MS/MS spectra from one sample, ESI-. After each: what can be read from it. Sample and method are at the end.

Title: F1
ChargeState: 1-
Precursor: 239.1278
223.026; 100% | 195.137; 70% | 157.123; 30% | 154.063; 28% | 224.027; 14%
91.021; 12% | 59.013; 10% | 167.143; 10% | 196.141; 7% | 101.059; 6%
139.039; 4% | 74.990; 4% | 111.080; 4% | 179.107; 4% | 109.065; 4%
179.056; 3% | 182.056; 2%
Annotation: Ion C13H19O4-, likely [M-H]- of C13H20O4; structure open.

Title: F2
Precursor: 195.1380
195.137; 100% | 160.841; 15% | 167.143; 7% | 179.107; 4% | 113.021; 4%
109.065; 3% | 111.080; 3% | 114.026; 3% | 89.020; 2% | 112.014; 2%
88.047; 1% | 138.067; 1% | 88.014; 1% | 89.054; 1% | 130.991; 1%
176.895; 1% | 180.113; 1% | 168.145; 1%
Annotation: Mass differences fit CO to 167.143. Low-mass fragments fit 167.143 C11H19O-. No confident formula. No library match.

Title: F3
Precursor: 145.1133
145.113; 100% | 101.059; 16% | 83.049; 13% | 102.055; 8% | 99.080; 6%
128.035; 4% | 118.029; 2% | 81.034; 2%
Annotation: No confident formula. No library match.

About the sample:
Source given for the study: Rattus norvegicus
Instrument: Thermo Q Exactive HF-X Orbitrap
Sample metadata: method: negative ion mode, reversed phase HSS T3; material: Rat H9C2 cell line; chromatography: Reversed phase; ACQUITY UPLC HSS T3 (100 x 2.1mm,1.8um)
Study: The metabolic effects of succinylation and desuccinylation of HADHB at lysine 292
